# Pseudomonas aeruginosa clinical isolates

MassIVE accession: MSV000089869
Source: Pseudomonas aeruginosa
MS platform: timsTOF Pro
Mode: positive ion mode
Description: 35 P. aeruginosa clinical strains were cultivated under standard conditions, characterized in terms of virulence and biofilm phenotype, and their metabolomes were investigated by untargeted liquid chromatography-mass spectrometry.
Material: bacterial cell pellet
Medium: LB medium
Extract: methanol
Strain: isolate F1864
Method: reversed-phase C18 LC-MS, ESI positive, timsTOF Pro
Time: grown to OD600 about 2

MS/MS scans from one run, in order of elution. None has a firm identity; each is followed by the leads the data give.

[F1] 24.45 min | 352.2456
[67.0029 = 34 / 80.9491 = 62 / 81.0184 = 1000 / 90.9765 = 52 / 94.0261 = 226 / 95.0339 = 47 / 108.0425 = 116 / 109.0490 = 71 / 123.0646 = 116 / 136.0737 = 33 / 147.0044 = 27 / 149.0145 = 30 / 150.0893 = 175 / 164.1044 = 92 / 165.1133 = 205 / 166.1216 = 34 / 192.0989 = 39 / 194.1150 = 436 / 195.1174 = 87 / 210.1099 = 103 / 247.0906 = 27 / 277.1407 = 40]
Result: Likely formula C18H35NO4 ([M+Na]+, ion C18H35NNaO4+).
Fragment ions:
210.1099: C9H17NNaO3+
194.1150: C9H17NNaO2+
165.1133: C7H17O4+
164.1044: C8H15NNaO+
150.0893: C7H13NNaO+
123.0646: C4H11O4+
109.0490: C3H9O4+
108.0425: C4H7NNaO+
95.0339: C2H7O4+
94.0261: C3H5NNaO+
81.0184: CH5O4+
Ranked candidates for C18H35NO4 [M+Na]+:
0.19 CCCCCCCCC1OOC(CCCCCCCC(N)=O)O1 (in silico)
0.81 not listed

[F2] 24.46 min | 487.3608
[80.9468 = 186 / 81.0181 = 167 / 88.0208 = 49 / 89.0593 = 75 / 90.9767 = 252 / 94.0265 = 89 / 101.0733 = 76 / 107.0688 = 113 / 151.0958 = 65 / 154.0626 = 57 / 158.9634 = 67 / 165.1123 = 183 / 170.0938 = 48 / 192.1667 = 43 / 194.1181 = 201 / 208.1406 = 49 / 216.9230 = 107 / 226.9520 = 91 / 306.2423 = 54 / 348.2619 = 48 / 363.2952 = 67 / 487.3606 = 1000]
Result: Fragments with one fitting formula: 89.0593 C4H9O2+. Often a marker: 89.0593 (polyethylene glycol unit); isomers are possible.

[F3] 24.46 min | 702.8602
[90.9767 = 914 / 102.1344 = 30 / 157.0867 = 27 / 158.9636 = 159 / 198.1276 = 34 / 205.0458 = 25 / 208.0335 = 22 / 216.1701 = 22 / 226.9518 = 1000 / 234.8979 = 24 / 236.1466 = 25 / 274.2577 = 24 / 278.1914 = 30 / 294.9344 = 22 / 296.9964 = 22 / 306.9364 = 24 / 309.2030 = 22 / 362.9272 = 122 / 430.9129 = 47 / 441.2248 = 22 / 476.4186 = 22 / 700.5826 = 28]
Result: Reads as salt cluster ion (C7H14O21P2Na9+). This scan alone may not settle the call.

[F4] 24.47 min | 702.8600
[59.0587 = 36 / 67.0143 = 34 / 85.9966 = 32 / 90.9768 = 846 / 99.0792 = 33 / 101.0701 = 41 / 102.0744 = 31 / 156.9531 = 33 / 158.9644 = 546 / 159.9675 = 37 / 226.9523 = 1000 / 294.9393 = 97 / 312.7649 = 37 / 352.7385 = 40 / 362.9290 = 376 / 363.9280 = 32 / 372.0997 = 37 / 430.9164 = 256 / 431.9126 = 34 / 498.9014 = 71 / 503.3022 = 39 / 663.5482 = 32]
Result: Reads as salt cluster ion (C7H14O21P2Na9+). This scan alone may not settle the call.

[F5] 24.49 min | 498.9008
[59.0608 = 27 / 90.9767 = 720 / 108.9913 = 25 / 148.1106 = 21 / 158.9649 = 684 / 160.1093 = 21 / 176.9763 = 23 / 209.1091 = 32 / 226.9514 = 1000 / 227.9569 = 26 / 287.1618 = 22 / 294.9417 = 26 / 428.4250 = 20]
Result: Reads as salt cluster ion (C7H3O10F6Na6+).

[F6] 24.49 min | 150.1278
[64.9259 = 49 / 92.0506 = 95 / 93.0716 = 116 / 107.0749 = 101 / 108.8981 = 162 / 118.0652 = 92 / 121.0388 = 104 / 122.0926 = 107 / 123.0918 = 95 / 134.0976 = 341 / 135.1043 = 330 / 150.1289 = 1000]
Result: Ion formula C10H16N+; adduct and structure open. This scan alone may not settle the call.

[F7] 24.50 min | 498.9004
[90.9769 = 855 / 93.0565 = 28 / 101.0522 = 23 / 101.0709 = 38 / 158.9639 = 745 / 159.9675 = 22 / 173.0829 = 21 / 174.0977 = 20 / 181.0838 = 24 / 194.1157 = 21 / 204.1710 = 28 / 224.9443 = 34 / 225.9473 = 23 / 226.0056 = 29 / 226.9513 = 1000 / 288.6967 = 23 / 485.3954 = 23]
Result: Reads as salt cluster ion (C7H3O10F6Na6+).

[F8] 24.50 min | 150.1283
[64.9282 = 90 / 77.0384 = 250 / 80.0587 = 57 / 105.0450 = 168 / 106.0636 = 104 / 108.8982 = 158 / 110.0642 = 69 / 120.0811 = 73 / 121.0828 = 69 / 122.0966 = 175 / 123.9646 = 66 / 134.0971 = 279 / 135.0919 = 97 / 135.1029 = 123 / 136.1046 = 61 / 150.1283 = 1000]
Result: Ion formula C10H16N+; adduct and structure open. This scan alone may not settle the call.

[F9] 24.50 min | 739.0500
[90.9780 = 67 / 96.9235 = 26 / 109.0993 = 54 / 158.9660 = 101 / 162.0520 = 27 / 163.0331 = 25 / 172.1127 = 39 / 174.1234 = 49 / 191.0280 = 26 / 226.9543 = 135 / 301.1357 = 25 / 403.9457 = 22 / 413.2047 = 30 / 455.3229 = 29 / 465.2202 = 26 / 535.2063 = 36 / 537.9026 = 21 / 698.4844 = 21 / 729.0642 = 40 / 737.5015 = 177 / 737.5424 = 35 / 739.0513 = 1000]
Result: Fragments with one fitting formula: 174.1234 C7H16N3O2+, 172.1127 C12H14N+.

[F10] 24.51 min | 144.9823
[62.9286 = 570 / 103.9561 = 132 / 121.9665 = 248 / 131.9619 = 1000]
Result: Reads as inorganic or metal-containing ion.

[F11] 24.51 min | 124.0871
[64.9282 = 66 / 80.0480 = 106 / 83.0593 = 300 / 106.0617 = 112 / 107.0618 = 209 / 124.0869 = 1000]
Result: Ion formula C6H10N3+; adduct and structure open.

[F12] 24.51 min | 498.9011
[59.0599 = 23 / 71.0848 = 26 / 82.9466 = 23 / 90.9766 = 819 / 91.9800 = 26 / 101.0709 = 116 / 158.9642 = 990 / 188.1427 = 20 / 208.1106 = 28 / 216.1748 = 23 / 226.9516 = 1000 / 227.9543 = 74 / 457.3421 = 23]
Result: Reads as salt cluster ion (C7H3O10F6Na6+).

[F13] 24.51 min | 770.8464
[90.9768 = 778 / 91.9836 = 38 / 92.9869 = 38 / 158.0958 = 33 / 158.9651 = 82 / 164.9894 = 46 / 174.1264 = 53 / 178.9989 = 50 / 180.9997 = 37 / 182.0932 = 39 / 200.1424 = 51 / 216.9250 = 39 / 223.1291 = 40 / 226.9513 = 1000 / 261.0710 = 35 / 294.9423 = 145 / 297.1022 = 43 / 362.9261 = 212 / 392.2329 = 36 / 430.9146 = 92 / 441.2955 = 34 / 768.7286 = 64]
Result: Reads as salt cluster ion (C8H15O23P2Na10+).

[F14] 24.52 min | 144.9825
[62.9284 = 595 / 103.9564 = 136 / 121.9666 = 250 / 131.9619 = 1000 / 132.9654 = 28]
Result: Reads as inorganic or metal-containing ion.

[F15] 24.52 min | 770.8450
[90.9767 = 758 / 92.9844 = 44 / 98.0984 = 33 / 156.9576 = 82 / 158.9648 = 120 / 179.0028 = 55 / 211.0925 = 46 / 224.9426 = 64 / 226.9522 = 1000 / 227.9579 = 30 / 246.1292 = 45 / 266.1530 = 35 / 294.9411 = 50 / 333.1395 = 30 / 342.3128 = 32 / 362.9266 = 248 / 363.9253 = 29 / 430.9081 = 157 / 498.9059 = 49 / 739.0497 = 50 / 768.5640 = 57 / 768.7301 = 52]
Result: Reads as salt cluster ion (C8H15O23P2Na10+).
